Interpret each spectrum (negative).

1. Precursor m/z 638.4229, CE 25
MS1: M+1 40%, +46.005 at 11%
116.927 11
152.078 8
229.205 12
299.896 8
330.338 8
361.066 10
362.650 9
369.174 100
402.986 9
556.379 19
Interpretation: Tentative formulas, best first: C42H56NO4- (53% of fragment height). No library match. Observed at 5.1 min.

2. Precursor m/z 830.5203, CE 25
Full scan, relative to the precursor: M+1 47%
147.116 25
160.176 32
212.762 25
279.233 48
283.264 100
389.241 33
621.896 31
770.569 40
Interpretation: A weak lead: PS 35:3, C41H74NO10P, [M+CH3COO]-. A better scan would help confirm this. Confidence 0.67. Observed at 5.5 min.
Assigned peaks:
283.264 C18H35O2-
279.233 C18H31O2-

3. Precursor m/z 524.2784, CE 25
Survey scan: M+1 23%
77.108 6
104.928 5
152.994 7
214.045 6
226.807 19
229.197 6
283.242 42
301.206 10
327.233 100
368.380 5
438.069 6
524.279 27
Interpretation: Likely formula C27H44NO7P ([M-H]-, ion C27H43NO7P-). Likely class: Glycerophospholipids. Confidence 0.95. Observed at 5.8 min.
Assigned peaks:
524.279 C27H43NO7P- (precursor)
327.233 C22H31O2-
283.242 C21H31-

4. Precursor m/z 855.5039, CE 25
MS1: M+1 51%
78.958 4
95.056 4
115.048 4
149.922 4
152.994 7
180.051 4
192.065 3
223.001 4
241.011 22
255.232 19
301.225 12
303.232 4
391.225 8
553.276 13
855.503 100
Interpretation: Likely formula C45H77O13P ([M-H]-, ion C45H76O13P-). Confidence 0.89. Observed at 6.7 min.
Assigned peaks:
855.503 C45H76O13P- (precursor)
553.276 C25H46O11P-
391.225 C19H36O6P-
255.232 C16H31O2-
241.011 C6H10O8P-
223.001 C6H8O7P-

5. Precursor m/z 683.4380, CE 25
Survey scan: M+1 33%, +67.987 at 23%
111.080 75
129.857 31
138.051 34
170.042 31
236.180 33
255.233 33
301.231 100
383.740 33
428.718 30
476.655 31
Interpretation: Ion formula probably C37H63O11-. A better scan would help confirm this. Some main peaks are unassigned, so the spectrum may be mixed. Observed at 6.7 min.

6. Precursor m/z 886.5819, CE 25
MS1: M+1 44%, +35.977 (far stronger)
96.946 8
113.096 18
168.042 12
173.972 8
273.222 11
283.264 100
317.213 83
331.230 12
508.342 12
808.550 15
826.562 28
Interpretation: Likely the lipid PC 38:4;O2 (C46H84NO10P, [M+HCOO]-). Confidence 0.85. Observed at 6.9 min.
Assigned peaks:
808.550 C45H79NO9P-
331.230 C24H29N-•
283.264 C18H35O2-
273.222 C19H29O-
168.042 C8H8O4-•
113.096 C7H13O-

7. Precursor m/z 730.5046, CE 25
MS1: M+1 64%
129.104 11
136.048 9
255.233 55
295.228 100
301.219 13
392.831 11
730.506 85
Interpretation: Likely the lipid PE 34:2;O (C39H74NO9P, [M-H]-). A better scan would help confirm this. Confidence 0.72. Observed at 5.9 min.
Assigned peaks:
730.506 C39H73NO9P- (precursor)
295.228 C18H31O3-
255.233 C16H31O2-

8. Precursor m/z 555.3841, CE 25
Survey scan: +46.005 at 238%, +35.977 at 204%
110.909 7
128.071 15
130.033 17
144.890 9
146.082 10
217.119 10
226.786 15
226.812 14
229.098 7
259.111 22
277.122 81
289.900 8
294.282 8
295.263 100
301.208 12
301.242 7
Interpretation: Ion formula probably C30H55N2O5S-. This ion alone may not settle the call. Confidence 0.76. Observed at 5.2 min.
Assigned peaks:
295.263 C19H35O2-
259.111 C11H19N2O3S-
229.098 C13H13N2O2-
217.119 C9H17N2O4-
146.082 C6H12NO3-
130.033 C5H8NOS-
128.071 C6H10NO2-

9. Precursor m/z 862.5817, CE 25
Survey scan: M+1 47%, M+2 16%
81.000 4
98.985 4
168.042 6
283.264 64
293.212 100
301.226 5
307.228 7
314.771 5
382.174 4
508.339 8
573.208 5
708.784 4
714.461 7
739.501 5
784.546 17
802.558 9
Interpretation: A weak lead: PC 36:2;O2, C44H84NO10P, [M+HCOO]-. Confidence 0.51. Observed at 6.7 min.
Assigned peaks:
802.558 C43H81NO10P-
307.228 C19H31O3-
293.212 C18H29O3-
283.264 C18H35O2-
168.042 C4H11NO4P-

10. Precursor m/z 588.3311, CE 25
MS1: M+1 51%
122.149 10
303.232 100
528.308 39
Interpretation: Likely the lipid LPC 20:4 (C28H50NO7P, [M+HCOO]-). Confidence 0.81. Observed at 6.7 min.
Assigned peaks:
528.308 C27H47NO7P-
303.232 C20H31O2-

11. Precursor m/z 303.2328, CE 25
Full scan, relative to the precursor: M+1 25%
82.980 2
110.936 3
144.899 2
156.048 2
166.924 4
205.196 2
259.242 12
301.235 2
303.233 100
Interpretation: Likely formula C20H32O2 ([M-H]-, ion C20H31O2-). A better scan would help confirm this. Confidence 0.87. Observed at 5.1 min.
Assigned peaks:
303.233 C20H31O2- (precursor)
259.242 C19H31-
205.196 C15H25-

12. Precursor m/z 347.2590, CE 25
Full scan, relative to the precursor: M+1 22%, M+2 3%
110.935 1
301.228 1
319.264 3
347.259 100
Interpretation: Ion formula probably C22H35O3-. Confidence 0.81. Observed at 6.2 min.
Assigned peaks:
347.259 C22H35O3- (precursor)
319.264 C21H35O2-

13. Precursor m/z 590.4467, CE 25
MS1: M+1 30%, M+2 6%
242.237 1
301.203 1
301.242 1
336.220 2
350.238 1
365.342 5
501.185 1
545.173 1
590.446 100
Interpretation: Tentative formulas, best first: C32H64NO6S- (59% of fragment height). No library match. Observed at 5.6 min.

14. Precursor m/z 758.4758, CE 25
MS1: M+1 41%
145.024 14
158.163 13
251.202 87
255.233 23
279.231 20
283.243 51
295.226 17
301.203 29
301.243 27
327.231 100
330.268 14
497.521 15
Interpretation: A weak lead: PE 38:8, C43H70NO8P, [M-H]-. Confidence 0.59. Observed at 6.8 min.
Assigned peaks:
327.231 C15H36O5P-
283.243 C21H31-
255.233 C16H31O2-
251.202 C16H27O2-

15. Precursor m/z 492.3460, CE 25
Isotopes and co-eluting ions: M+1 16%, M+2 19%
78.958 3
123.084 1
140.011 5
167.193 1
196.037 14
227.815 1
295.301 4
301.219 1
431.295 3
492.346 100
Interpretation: Ion formula C25H51NO6P-; adduct and structure open. A better scan would help confirm this. Confidence 0.98. Observed at 4.9 min.
Assigned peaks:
492.346 C25H51NO6P- (precursor)
295.301 C20H39O-
196.037 C5H11NO5P-

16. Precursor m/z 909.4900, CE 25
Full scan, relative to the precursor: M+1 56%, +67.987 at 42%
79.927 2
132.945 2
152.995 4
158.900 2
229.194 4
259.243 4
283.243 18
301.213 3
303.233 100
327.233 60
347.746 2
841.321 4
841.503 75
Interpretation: Ion formula probably C49H75NaO12P-. Observed at 5.8 min.
Assigned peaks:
841.503 C48H74O10P-
327.233 C22H31O2-
303.233 C20H31O2-
283.243 C21H31-

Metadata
Acquired on: Thermo Q Exactive Plus Orbitrap
Preparation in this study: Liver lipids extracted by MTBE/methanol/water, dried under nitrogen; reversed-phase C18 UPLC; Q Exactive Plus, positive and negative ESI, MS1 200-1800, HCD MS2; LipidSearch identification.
Run type: pooled QC
Method: negative mode, reversed phase C18
This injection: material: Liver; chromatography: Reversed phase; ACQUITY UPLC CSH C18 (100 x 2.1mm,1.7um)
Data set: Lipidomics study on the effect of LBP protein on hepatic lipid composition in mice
